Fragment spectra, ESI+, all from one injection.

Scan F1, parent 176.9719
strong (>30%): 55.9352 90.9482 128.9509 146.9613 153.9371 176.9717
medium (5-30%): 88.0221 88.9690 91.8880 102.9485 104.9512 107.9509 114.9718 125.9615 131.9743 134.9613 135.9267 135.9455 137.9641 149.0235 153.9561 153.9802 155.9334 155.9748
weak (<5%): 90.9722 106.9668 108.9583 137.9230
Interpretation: Likely inorganic or metal-containing ion. Retention 8.4 min.

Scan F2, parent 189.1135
strong (>30%): 67.0298 [C3H3N2+] 107.0607 [C6H7N2+ (C4H6N2 lost)] 148.0869 [C8H10N3+ (C2H3N lost)] 149.0822 [C7H9N4+ (C3H4 lost)]
medium (5-30%): 66.0346 [C4H4N+] 80.0501 [C5H6N+] 85.0402 108.0559 [C5H6N3+ (C5H7N lost)] 122.0715 [C6H8N3+ (C4H5N lost)] 124.0871 [C6H10N3+ (C4H3N lost)] 147.0666 [C7H7N4+ (C3H6 lost)] 173.0822 [C9H9N4+ (CH4 lost)] 189.1135 [C10H13N4+ precursor]
weak (<5%): 56.0503 81.0453 83.0609 97.0766 106.0529 108.0641 108.0685 110.0717 132.0558 136.0871 147.0792 148.9959 150.0854 150.0905 163.0980 [C8H11N4+ (C2H2 lost)]
Interpretation: Tentative composition C10H13N4+. Retention 8.0 min.

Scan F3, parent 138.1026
strong (>30%): 56.0503 [C3H6N+ (C4H6N2 lost)] 97.0765 [C5H9N2+ (C2H3N lost)] 98.0717 [C4H8N3+ (C3H4 lost)] 111.0556 122.0715 [C6H8N3+ (CH4 lost)] 138.1026 [C7H12N3+ precursor]
medium (5-30%): 54.0347 [C3H4N+ (C4H8N2 lost)] 55.0425 58.0660 [C3H8N+ (C4H4N2 lost)] 69.0454 [C3H5N2+ (C4H7N lost)] 70.0294 70.0658 [C4H8N+ (C3H4N2 lost)] 71.0611 [C3H7N2+ (C4H5N lost)] 80.0501 [C5H6N+ (C2H6N2 lost)] 81.0453 [C4H5N2+ (C3H7N lost)] 82.0657 [C5H8N+ (C2H4N2 lost)] 83.0610 [C4H7N2+ (C3H5N lost)] 95.0609 [C5H7N2+ (C2H5N lost)] 96.0561 [C4H6N3+ (C3H6 lost)] 97.0401 97.0639 111.0920 [C6H11N2+ (HCN lost)] 112.0589 112.0873 [C5H10N3+ (C2H2 lost)] 116.9722 121.0763 [C7H9N2+ (NH3 lost)] 123.0919
weak (<5%): 68.0502 [C4H6N+ (C3H6N2 lost)]
Interpretation: Ion formula C7H12N3+; adduct and structure open. Retention 8.0 min.

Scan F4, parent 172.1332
strong (>30%): 67.0550 [C5H7+] 109.1016 [C8H13+ (CH5NO2 lost)] 131.9300 148.9771 149.9405
medium (5-30%): 89.9403 90.9037 95.0861 [C7H11+ (C2H7NO2 lost)] 100.0248 107.9509 110.1049 130.9666 137.0959 [C9H13O+ (H2O + NH3 lost)] 155.1067 [C9H15O2+ (NH3 lost)]
weak (<5%): 68.0584 71.0498 81.0705 [C6H9+ (C3H9NO2 lost)] 83.0862 [C6H11+ (C3H7NO2 lost)] 85.0654 89.0715 90.9482 111.0807 119.0859 [C9H11+ (2 H2O + NH3 lost)] 122.0195 125.9612 130.9331 149.0226 150.0142
Interpretation: Likely formula C9H14O2 ([M+NH4]+, ion C9H18NO2+). This scan alone may not settle the call. Retention 8.3 min.

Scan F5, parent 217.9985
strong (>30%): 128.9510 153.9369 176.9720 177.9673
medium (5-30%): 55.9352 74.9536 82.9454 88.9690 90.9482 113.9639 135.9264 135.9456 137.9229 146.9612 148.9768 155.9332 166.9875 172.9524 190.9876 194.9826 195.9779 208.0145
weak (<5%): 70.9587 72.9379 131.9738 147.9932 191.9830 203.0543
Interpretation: Likely inorganic or metal-containing ion. Retention 8.4 min.

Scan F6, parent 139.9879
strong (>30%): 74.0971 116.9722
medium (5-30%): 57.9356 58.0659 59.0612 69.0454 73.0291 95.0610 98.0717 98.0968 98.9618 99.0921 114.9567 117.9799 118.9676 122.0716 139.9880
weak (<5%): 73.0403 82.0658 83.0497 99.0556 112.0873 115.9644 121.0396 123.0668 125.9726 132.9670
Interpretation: Likely nickel adduct ion: NiC4H6N2+. Retention 8.2 min.

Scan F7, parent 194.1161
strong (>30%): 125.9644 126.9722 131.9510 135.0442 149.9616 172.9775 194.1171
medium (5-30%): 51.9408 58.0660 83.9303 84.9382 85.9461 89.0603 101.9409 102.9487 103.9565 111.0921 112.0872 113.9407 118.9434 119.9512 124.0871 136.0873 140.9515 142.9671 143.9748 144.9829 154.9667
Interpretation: Likely inorganic or metal-containing ion. This scan alone may not settle the call. Retention 8.3 min.

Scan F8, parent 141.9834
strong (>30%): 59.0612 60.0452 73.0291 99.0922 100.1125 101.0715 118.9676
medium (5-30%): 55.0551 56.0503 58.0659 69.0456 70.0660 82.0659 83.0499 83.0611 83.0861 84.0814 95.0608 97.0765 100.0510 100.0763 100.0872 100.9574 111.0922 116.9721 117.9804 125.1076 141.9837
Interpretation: Likely inorganic or metal-containing ion. This scan alone may not settle the call. Retention 8.2 min.

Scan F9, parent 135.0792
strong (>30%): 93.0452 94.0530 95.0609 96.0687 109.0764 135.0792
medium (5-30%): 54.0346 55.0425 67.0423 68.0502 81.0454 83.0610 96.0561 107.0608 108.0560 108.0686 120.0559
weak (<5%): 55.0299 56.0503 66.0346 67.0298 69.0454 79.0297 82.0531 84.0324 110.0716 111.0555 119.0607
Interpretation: Mass differences fit HCN to 108.0686. By mass alone: 120.0559 C6H6N3+, 108.0560 C5H6N3+, 107.0608 C6H7N2+, 96.0561 C4H6N3+, 95.0609 C5H7N2+, 93.0452 C5H5N2+, 83.0610 C4H7N2+, 81.0454 C4H5N2+. Retention 8.0 min.

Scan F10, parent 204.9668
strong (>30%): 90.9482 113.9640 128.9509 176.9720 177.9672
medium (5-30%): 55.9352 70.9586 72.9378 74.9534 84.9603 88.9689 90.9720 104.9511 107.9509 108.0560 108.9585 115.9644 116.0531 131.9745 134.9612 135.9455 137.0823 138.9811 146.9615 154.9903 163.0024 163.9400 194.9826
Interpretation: Likely inorganic or metal-containing ion. Retention 8.4 min.

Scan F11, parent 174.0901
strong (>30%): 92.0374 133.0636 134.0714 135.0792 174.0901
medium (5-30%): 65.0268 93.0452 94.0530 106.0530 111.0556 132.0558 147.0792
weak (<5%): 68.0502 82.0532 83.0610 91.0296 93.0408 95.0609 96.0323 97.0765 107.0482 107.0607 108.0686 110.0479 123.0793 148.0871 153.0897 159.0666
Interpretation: Mass differences fit HCN to 147.0792. By mass alone: 134.0714 C7H8N3+, 132.0558 C7H6N3+, 107.0607 C6H7N2+, 95.0609 C5H7N2+. Retention 8.0 min.

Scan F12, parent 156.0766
strong (>30%): 69.0455 [C3H5N2+ (C3H5NO2 lost)] 110.0717 [C5H8N3+ (CH2O2 lost)]
medium (5-30%): 59.0612 [C2H7N2+ (C4H3NO2 lost)] 70.0658 [C4H8N+ (C2H2N2O2 lost)] 71.0611 [C3H7N2+ (C3H3NO2 lost)] 72.0815 [C4H10N+ (C2N2O2 lost)] 85.0766 [C4H9N2+ (C2HNO2 lost)] 86.0607 [C4H8NO+ (C2H2N2O lost)] 87.0559 [C3H7N2O+ (C3H3NO lost)] 87.0922 97.0765 [C5H9N2+ (CHNO2 lost)] 98.0970 111.0920 112.0873 [C5H10N3+ (CO2 lost)] 114.1029 138.1027 139.1230 140.1183
weak (<5%): 56.0503 58.0659 [C3H8N+ (C3H2N2O2 lost)] 83.0611 [C4H7N2+ (C2H3NO2 lost)] 95.0607 96.0813 102.0920 109.0764 111.0750 113.1078 114.0664 [C4H8N3O+ (C2H2O lost)]
Interpretation: Tentatively histidine, NC(Cc1c[nH]cn1)C(=O)O (C6H9N3O2, [M+H]+). Retention 8.0 min.
Chance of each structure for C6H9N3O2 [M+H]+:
- 0.63 histidine, NC(Cc1c[nH]cn1)C(=O)O
- 0.37 not listed

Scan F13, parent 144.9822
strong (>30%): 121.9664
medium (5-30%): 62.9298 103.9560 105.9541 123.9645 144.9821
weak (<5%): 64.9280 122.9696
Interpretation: Likely inorganic or metal-containing ion. Retention 8.2 min.

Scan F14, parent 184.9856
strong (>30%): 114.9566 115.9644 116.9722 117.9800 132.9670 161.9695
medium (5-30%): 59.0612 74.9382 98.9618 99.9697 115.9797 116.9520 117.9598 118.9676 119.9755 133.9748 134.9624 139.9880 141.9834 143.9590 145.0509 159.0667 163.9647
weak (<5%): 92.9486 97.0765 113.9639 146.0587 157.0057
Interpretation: Likely inorganic or metal-containing ion. Retention 8.1 min.

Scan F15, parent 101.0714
strong (>30%): 59.0612 [C2H7N2+ (C2H2O lost)]
medium (5-30%): 56.0503 [C3H6N+ (CH3NO lost)] 58.0659 [C3H8N+ (HNCO lost)] 60.0452 [C2H6NO+ (C2H3N lost)] 61.0404 73.0403 [C2H5N2O+ (C2H4 lost)] 84.0814 101.0714 [C4H9N2O+ precursor]
weak (<5%): 57.0455 60.0645 83.0691
Interpretation: Tentative composition C4H9N2O+. Retention 8.1 min.

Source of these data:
Species named by the depositors: Homo sapiens
Acquired on: Q Exactive
Study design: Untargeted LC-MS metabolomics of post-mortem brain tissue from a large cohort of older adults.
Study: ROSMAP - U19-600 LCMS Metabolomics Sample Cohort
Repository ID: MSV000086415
